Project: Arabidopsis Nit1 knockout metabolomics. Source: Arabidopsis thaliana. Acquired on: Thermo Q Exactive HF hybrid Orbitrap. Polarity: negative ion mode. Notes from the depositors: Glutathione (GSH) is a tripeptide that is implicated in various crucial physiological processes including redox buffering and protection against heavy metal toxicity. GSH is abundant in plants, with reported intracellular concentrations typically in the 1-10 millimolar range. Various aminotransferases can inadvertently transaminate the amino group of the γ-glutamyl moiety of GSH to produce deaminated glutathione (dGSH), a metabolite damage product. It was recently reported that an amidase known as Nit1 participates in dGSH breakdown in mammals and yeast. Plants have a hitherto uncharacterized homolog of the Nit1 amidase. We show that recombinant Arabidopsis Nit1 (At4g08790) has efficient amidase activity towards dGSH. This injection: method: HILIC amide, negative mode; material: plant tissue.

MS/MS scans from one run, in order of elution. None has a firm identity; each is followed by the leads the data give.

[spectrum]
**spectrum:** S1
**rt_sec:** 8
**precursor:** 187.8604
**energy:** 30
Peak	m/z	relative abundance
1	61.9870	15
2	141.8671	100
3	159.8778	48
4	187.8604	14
Likely inorganic or metal-containing ion.

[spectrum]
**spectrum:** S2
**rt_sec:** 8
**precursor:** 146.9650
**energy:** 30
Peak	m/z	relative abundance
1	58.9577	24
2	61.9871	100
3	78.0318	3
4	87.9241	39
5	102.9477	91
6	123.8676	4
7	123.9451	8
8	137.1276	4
Likely inorganic or metal-containing ion. The spectrum may be mixed.

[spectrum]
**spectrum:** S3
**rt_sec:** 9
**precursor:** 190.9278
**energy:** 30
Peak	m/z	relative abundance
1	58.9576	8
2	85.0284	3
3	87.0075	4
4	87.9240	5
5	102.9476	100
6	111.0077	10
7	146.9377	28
Likely inorganic or metal-containing ion.

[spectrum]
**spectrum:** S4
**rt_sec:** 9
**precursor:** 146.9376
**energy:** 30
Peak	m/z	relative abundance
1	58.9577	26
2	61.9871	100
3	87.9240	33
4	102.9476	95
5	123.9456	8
Likely inorganic or metal-containing ion.

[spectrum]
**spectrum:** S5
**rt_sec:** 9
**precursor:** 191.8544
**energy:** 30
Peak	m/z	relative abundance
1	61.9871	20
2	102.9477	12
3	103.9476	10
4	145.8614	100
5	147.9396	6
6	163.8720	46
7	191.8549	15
Likely inorganic or metal-containing ion.

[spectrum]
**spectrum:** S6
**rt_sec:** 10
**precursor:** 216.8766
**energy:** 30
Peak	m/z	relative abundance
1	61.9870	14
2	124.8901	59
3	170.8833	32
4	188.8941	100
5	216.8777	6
Likely inorganic or metal-containing ion.

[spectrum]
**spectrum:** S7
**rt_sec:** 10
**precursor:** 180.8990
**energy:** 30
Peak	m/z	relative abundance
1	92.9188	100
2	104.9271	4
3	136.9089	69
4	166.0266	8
Likely inorganic or metal-containing ion.

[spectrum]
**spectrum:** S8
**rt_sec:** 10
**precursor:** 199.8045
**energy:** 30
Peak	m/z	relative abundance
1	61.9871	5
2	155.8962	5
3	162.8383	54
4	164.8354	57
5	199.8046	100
Likely inorganic or metal-containing ion. A better scan would help confirm this.

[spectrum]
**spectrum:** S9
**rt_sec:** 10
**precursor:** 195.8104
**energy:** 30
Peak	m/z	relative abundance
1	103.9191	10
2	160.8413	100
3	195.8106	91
Likely inorganic or metal-containing ion. A better scan would help confirm this.

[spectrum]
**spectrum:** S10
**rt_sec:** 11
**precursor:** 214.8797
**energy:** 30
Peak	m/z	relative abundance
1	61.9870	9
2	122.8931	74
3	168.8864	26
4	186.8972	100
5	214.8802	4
Likely inorganic or metal-containing ion.

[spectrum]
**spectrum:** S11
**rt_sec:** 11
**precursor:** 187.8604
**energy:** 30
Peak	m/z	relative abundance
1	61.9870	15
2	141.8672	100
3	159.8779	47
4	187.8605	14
Likely inorganic or metal-containing ion.

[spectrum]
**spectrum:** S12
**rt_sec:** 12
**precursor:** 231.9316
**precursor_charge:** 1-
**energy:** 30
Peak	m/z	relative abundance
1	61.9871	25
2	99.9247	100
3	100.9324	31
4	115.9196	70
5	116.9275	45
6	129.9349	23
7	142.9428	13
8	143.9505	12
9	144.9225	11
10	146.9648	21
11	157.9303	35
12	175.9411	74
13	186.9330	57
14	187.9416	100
Likely inorganic or metal-containing ion.

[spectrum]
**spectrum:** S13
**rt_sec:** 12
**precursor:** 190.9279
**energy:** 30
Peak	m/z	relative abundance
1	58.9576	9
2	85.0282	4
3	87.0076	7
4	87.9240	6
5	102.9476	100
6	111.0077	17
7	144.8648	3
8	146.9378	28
Likely inorganic or metal-containing ion.

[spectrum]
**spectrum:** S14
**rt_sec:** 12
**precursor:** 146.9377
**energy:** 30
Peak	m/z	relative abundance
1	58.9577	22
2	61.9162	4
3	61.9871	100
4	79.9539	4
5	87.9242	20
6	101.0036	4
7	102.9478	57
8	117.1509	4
Likely inorganic or metal-containing ion. A better scan would help confirm this.

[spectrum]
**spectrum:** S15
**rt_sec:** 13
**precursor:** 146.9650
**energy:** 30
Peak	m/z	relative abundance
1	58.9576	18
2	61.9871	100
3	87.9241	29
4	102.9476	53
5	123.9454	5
Likely inorganic or metal-containing ion. The spectrum may be mixed.

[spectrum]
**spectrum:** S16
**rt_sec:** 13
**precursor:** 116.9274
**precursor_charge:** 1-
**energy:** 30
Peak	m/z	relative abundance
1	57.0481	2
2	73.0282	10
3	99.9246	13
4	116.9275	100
Likely inorganic or metal-containing ion. A better scan would help confirm this.

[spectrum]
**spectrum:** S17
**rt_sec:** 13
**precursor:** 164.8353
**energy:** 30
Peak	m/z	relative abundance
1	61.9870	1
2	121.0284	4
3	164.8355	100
Likely inorganic or metal-containing ion. A better scan would help confirm this.

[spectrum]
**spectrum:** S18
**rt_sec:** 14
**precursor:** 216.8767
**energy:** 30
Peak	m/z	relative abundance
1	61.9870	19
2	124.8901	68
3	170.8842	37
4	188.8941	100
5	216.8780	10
Likely inorganic or metal-containing ion.

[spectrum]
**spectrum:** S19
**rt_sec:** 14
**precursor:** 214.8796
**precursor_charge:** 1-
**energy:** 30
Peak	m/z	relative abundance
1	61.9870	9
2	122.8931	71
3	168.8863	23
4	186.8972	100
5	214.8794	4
Likely inorganic or metal-containing ion.

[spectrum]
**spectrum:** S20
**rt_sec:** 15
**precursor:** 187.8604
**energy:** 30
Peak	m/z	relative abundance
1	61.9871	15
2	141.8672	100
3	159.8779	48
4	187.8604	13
Likely inorganic or metal-containing ion.

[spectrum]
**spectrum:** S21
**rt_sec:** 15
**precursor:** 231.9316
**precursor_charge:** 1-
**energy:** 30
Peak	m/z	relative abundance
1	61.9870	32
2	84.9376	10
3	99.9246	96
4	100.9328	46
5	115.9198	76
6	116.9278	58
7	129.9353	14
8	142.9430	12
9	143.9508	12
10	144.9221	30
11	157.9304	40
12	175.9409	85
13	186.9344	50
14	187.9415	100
Likely inorganic or metal-containing ion.

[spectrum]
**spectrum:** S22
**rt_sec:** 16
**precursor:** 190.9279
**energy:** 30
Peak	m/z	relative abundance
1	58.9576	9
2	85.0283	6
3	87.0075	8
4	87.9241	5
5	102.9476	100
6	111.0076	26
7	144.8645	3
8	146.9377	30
Likely inorganic or metal-containing ion.

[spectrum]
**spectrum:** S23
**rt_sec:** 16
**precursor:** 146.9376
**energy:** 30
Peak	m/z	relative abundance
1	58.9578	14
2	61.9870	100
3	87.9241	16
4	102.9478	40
Likely inorganic or metal-containing ion. A better scan would help confirm this. The spectrum may be mixed.

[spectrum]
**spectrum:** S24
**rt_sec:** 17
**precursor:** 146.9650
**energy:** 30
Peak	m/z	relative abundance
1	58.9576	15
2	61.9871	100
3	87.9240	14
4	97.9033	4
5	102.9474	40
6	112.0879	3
Likely inorganic or metal-containing ion. The spectrum may be mixed.

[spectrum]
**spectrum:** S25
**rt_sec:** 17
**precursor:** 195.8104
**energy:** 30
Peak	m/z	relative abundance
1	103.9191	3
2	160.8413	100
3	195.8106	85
Likely inorganic or metal-containing ion.

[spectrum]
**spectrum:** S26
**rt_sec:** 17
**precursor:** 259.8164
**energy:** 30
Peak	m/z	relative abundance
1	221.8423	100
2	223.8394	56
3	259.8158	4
Likely inorganic or metal-containing ion.

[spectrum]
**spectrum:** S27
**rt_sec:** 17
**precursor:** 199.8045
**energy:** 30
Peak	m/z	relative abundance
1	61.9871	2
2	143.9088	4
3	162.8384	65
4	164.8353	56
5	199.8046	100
Likely inorganic or metal-containing ion. A better scan would help confirm this.

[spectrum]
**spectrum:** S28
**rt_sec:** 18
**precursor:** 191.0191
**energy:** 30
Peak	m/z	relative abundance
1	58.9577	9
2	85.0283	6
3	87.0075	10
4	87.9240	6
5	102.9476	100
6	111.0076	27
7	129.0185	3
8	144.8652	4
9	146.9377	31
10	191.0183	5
Fragments: 111.0076 C5H3O3-, 87.0075 C3H3O3-, 85.0283 C4H5O2-. Ion formula C6H7O7-; adduct and structure open. Much of the strong signal is not assigned to this ion. The spectrum may be mixed.

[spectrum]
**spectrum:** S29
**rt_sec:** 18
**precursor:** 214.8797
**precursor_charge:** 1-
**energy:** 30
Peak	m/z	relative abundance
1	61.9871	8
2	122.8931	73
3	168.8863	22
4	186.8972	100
Likely inorganic or metal-containing ion.
